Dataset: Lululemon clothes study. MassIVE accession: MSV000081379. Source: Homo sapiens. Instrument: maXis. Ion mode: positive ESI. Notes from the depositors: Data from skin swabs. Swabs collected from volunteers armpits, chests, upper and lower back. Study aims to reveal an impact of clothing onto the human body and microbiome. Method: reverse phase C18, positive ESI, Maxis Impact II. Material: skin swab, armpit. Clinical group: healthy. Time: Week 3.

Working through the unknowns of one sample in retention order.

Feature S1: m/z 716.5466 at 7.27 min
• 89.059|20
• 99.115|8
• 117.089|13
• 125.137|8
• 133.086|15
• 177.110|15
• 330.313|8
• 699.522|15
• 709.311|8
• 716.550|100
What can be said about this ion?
Tentative composition C36H78NO12+. A better scan would help confirm this.
Peak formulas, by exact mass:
  89.059 C4H9O2+
  99.115 C7H15+
  117.089 C6H13O2+
  133.086 C6H13O3+
  177.110 C8H17O4+
  699.522 C36H75O12+ (loss of NH3)
  716.550 precursor

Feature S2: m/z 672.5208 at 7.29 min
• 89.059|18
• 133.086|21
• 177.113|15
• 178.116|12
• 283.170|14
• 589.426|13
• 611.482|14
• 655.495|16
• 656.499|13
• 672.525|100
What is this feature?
Tentative composition C34H74NO11+. A better scan would help confirm this.

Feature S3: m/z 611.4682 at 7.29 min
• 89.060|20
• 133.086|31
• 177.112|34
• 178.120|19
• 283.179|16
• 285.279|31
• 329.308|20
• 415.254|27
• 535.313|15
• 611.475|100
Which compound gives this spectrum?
Tentative composition C32H67O10+.

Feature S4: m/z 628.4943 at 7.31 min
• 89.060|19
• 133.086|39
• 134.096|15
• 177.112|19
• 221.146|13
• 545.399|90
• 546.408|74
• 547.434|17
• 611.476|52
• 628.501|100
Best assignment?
Tentative composition C32H70NO10+. A better scan would help confirm this.
Peak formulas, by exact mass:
  89.060 C4H9O2+
  133.086 C6H13O3+
  177.112 C8H17O4+
  611.476 C32H67O10+ (loss of NH3)
  628.501 precursor

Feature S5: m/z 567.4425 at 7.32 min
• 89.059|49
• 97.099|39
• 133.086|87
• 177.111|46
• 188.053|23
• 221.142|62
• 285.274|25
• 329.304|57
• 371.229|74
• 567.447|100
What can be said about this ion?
Tentative composition C30H63O9+. A better scan would help confirm this.

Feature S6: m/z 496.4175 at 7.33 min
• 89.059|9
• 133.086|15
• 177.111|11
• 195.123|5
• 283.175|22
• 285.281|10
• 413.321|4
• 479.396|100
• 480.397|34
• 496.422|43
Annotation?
Tentatively 3,6,9,12,15,18-Hexaoxadotriacontan-1-ol, CCCCCCCCCCCCCCOCCOCCOCCOCCOCCOCCO or a related isomer (C26H54O7, [M+NH4]+). Likely class: Organooxygen compounds.
Peak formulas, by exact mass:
  195.123 C8H19O5+
  283.175 C12H27O7+
  479.396 C26H55O7+ (loss of NH3)
  496.422 precursor
Structure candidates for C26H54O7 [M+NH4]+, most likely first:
  0.65 3,6,9,12,15,18-Hexaoxadotriacontan-1-ol, CCCCCCCCCCCCCCOCCOCCOCCOCCOCCOCCO
  0.35 none of these

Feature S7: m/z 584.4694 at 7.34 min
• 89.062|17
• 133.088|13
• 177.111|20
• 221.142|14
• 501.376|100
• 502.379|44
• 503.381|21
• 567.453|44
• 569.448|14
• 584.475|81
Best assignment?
Tentative composition C30H66NO9+. A better scan would help confirm this.

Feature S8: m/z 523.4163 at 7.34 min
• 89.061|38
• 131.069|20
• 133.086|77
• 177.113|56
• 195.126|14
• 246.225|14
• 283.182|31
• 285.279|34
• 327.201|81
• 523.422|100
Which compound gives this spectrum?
Ion C28H59O8+, likely [M+H]+ of C28H58O8; structure open. A better scan would help confirm this.
Peak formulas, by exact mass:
  131.069 C6H11O3+
  285.279 C18H37O2+
  327.201 C14H31O8+ (loss of C14H28)
  523.422 precursor
Structure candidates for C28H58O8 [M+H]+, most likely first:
  0.28 CCCCCCCCCCCCCCOCCOCCOCCOCCOCCOCCOCCO
  0.06 CC(C)(C)OCCCCCCCCCCCCOCCOCCOCCOCCOCCOCCO
  0.66 none of these

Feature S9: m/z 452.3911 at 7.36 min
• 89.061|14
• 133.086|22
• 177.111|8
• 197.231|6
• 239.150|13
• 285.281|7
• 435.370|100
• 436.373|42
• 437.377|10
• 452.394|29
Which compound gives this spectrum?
Tentatively CCCCCCCCCCCCCCOCCOCCOCCOCCOCCO or a related isomer (C24H50O6, [M+NH4]+). Likely class: Organooxygen compounds.
Peak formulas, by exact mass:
  239.150 C10H23O6+
  435.370 C24H51O6+ (loss of NH3)
  452.394 precursor
Structure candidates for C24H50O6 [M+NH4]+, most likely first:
  0.64 CCCCCCCCCCCCCCOCCOCCOCCOCCOCCO
  0.36 none of these

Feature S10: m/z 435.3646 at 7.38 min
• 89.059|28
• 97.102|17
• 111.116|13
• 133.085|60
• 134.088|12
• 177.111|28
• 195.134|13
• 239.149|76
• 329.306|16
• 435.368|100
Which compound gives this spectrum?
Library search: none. Formula: undetermined. Small ions: 111.116 C8H15+, 97.102 C7H13+, 89.059 C4H9O2+. Often a marker: 89.059 (polyethylene glycol unit); isomers are possible.

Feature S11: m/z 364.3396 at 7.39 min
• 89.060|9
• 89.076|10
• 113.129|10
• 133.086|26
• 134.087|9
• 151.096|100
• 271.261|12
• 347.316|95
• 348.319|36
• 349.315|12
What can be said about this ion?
Tentative composition C20H46NO4+. Another ion of the same compound would help confirm this.
Peak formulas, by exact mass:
  151.096 C6H15O4+
  271.261 C17H35O2+ (loss of C3H11NO2)
  347.316 C20H43O4+ (loss of NH3)

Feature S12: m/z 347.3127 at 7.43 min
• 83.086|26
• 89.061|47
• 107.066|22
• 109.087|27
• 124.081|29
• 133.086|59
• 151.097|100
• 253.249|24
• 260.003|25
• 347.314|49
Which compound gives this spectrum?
Tentative composition C20H43O4+.

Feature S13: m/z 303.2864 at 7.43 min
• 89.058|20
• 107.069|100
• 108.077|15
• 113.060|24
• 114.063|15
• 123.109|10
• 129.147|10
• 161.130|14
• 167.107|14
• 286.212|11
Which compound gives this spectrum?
Ion C18H39O3+, likely [M+H]+ of C18H38O3; structure open. A better scan would help confirm this.
Peak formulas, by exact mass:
  107.069 C4H11O3+ (loss of C14H28)
Structure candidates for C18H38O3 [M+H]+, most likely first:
  0.36 2-(2-tetradecoxyethoxy)ethanol, CCCCCCCCCCCCCCOCCOCCO
  0.64 none of these

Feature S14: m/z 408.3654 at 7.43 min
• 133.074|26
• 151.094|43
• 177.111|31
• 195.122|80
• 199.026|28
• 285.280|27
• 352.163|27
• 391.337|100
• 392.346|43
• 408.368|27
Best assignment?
Tentative composition C22H50NO5+. Another ion of the same compound would help confirm this.

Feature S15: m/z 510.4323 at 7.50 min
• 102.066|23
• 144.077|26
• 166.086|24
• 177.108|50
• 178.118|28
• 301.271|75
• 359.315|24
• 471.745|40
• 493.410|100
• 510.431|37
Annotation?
Tentative composition C27H60NO7+. A better scan would help confirm this. Much of the strong signal is not assigned to this ion.

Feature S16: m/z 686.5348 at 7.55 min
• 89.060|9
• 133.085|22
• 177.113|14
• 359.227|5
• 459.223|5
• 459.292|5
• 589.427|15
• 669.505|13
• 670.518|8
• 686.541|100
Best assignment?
Tentative composition C35H76NO11+. A better scan would help confirm this.

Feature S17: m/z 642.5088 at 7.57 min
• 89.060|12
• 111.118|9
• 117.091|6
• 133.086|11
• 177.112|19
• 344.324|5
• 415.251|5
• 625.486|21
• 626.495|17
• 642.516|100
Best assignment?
Ion C33H72NO10+, likely [M+NH4]+ of C33H68O10; structure open. A better scan would help confirm this.
Peak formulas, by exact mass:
  89.060 C4H9O2+
  111.118 C8H15+
  117.091 C6H13O2+
  133.086 C6H13O3+
  177.112 C8H17O4+
  415.251 C18H39O10+
  625.486 C33H69O10+ (loss of NH3)
  642.516 precursor
Structure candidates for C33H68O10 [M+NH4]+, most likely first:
  0.39 CCCCCCCCCCCCCCCOCCOCCOCCOCCOCCOCCOCCOCCOCCO
  0.04 CCCCCCCCOCCOCCOCCOCCOCCOCCOCCOCCOCCOCCCCCCC
  0.57 none of these

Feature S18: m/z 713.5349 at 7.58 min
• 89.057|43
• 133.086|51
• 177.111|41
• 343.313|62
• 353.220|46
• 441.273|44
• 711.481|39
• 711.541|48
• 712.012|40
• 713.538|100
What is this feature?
Tentative composition C37H77O12+. A better scan would help confirm this.

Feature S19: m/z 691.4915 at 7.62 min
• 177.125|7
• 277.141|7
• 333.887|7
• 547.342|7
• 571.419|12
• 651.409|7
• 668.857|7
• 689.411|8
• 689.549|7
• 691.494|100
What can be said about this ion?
Tentative composition C35H72NaO11+. Another ion of the same compound would help confirm this.

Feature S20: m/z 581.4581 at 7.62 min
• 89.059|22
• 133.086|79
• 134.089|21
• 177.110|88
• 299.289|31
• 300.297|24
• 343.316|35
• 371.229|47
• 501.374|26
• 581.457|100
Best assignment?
The ion is C31H65O9+. A better scan would help confirm this.

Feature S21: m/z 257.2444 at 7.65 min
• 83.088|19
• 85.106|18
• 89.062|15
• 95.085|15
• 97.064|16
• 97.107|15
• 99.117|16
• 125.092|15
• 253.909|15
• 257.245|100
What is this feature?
Tentative composition C16H33O2+. A better scan would help confirm this.

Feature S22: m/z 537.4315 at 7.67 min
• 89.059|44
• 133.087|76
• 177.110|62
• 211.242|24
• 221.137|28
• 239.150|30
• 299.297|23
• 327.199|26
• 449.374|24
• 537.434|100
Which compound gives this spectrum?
The ion is C29H61O8+. A better scan would help confirm this.

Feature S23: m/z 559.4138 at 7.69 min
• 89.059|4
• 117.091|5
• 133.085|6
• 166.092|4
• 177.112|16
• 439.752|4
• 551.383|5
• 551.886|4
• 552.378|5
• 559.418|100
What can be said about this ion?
Tentative composition C29H60NaO8+. Another ion of the same compound would help confirm this.

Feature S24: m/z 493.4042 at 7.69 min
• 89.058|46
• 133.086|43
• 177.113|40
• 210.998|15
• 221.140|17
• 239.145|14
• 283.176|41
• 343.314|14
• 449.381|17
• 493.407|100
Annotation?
Tentative composition C27H57O7+. A better scan would help confirm this.

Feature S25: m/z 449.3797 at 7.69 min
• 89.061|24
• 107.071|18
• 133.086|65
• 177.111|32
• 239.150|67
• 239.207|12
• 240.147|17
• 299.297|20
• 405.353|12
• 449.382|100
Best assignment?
Tentatively CCCCCCCCCCCCCCCOCCOCCOCCOCCOCCO or a related isomer (C25H52O6, [M+H]+). Likely class: Organooxygen compounds.
Peak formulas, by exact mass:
  107.071 C4H11O3+
  239.150 C10H23O6+
  299.297 C19H39O2+ (loss of C6H14O4)
  405.353 C23H49O5+ (loss of C2H4O)
  449.382 precursor
Structure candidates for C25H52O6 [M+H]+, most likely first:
  0.52 CCCCCCCCCCCCCCCOCCOCCOCCOCCOCCO
  0.48 none of these

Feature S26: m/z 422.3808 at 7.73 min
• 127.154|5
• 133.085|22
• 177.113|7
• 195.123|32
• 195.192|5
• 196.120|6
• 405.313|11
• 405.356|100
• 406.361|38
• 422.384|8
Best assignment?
Tentative composition C23H52NO5+. A better scan would help confirm this.
Peak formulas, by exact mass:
  195.123 C8H19O5+
  196.120 C7H18NO5+
  405.356 C23H49O5+ (loss of NH3)
  422.384 precursor
Structure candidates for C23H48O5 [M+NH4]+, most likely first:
  0.29 2-[2-[2-(2-pentadecoxyethoxy)ethoxy]ethoxy]ethanol, CCCCCCCCCCCCCCCOCCOCCOCCOCCO
  0.71 none of these

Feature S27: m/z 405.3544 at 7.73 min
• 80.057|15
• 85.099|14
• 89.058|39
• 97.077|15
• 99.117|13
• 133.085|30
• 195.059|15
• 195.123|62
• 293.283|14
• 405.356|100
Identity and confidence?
Tentative composition C23H49O5+.

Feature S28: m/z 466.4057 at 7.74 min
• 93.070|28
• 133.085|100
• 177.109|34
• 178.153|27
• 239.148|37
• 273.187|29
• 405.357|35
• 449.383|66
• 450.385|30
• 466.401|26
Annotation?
Tentative composition C25H56NO6+. A better scan would help confirm this. Much of the strong signal is not assigned to this ion.

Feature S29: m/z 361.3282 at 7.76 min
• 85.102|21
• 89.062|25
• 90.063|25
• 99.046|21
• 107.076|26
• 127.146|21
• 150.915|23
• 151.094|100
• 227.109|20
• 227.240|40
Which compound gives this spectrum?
Tentative composition C21H45O4+. Much of the strong signal is not assigned to this ion.

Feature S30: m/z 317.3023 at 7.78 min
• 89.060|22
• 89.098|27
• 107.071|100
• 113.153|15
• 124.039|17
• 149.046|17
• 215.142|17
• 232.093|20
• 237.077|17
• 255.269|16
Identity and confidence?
Ion C19H41O3+, likely [M+H]+ of C19H40O3; structure open. A better scan would help confirm this.
Peak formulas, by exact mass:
  89.098 C5H13O+
  107.071 C4H11O3+
  255.269 C17H35O+ (loss of C2H6O2)
Structure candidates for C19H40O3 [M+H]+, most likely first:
  0.39 2-(2-pentadecoxyethoxy)ethanol, CCCCCCCCCCCCCCCOCCOCCO
  0.04 2-[2-(3,7,11-trimethyldodecoxy)ethoxy]ethanol, CC(C)CCCC(C)CCCC(C)CCOCCOCCO
  0.57 none of these

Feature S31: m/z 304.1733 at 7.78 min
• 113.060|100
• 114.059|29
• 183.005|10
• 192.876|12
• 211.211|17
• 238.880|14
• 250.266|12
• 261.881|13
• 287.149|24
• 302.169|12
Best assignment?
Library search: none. Candidate ion formulas, none certain: C14H26NO6+ 0.09. Precursor loses NH3 to 287.149.

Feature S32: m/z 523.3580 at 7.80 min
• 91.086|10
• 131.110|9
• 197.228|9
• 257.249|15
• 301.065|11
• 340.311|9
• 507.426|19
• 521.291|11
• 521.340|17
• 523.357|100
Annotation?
The ion is C28H52NaO7+. Another ion of the same compound would help confirm this.

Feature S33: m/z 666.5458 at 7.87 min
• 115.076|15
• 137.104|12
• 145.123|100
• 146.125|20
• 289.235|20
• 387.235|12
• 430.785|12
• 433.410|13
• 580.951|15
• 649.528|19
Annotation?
Tentative composition C36H76NO9+. A better scan would help confirm this.
Peak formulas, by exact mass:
  115.076 C6H11O2+
  145.123 C8H17O2+
  289.235 C16H33O4+
  649.528 C36H73O9+ (loss of NH3)
Structure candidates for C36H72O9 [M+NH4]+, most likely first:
  0.30 1,6,11,16,21,26,31,36,41-nonaoxacyclopentatetracontane, C1CCOCCCCOCCCCOCCCCOCCCCOCCCCOCCCCOCCCCOCCCCOC1
  0.70 none of these

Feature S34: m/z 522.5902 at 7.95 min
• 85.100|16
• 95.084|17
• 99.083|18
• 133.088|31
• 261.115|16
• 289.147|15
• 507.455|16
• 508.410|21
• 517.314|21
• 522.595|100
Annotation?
Tentative composition C36H76N+. A better scan would help confirm this. Much of the strong signal is not assigned to this ion.
